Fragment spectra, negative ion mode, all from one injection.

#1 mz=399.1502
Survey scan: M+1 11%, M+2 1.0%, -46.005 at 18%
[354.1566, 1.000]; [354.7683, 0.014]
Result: Tentative composition C15H27O12-. This scan alone may not settle the call. RT 27.8 min. CE 35.

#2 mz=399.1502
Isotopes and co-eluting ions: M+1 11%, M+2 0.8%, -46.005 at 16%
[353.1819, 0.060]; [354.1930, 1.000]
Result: Tentative composition C15H27O12-. This ion alone may not settle the call. Much of the strong signal is not assigned to this ion. RT 27.8 min. CE 35.

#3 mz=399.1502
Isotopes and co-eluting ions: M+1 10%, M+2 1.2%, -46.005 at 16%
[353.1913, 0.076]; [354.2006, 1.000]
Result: The ion is C15H27O12-. This ion alone may not settle the call. Much of the strong signal is not assigned to this ion. RT 27.9 min. CE 35.

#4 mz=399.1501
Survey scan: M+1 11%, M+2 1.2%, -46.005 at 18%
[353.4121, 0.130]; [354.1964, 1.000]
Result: Tentative composition C15H27O12-. This ion alone may not settle the call. Much of the strong signal is not assigned to this ion. RT 28.0 min. CE 35.

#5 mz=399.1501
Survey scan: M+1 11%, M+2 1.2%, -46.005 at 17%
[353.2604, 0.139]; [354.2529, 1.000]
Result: Tentative composition C15H27O12-. This ion alone may not settle the call. Much of the strong signal is not assigned to this ion. RT 28.0 min. CE 35.

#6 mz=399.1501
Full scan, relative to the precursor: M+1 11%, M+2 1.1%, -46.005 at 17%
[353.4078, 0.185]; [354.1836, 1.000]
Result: Tentative composition C15H27O12-. This ion alone may not settle the call. Much of the strong signal is not assigned to this ion. RT 28.0 min. CE 35.

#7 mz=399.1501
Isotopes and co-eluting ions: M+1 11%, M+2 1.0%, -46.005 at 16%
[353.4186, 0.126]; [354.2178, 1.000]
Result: Tentative composition C15H27O12-. This ion alone may not settle the call. Much of the strong signal is not assigned to this ion. RT 28.1 min. CE 35.

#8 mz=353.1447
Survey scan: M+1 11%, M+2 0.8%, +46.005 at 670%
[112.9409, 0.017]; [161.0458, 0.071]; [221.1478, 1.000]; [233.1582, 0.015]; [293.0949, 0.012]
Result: Tentative composition C14H25O10-. This scan alone may not settle the call. Much of the strong signal is not assigned to this ion. RT 28.1 min. CE 35.

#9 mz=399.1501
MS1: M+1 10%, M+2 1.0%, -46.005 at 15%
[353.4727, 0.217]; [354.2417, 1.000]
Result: Tentative composition C15H27O12-. This ion alone may not settle the call. Much of the strong signal is not assigned to this ion. RT 28.1 min. CE 35.

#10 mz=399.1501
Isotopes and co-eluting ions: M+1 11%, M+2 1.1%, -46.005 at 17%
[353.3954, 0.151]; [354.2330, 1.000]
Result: Tentative composition C15H27O12-. This ion alone may not settle the call. Much of the strong signal is not assigned to this ion. RT 28.1 min. CE 35.

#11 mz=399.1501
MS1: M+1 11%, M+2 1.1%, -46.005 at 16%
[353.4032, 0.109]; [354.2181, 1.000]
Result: Tentative composition C15H27O12-. This ion alone may not settle the call. Much of the strong signal is not assigned to this ion. RT 28.1 min. CE 35.

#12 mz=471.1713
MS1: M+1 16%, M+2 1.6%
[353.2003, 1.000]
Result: Tentative composition C18H31O14-. This scan alone may not settle the call. Much of the strong signal is not assigned to this ion. RT 28.1 min. CE 35.

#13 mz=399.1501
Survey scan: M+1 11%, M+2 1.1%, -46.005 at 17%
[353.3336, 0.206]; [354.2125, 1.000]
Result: Tentative composition C15H27O12-. This ion alone may not settle the call. Much of the strong signal is not assigned to this ion. RT 28.2 min. CE 35.

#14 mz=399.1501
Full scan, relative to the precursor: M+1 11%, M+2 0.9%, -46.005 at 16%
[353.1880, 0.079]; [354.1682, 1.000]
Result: Tentative composition C15H27O12-. This ion alone may not settle the call. Much of the strong signal is not assigned to this ion. RT 28.2 min. CE 35.

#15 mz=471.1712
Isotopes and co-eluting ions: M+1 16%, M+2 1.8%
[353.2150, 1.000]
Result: Tentative composition C18H31O14-. This scan alone may not settle the call. Much of the strong signal is not assigned to this ion. RT 28.2 min. CE 35.

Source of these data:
Listed for the study as a whole: Petroselinum crispum, blank sample
Instrument: LTQ-FT (Thermo Fisher Scientific)
This injection: tissue: shoot; organism: Petroselinum crispum; treatment: cultivation shelf grown; cultivar: Paramount
Dataset: LC-MS analysis of parsley
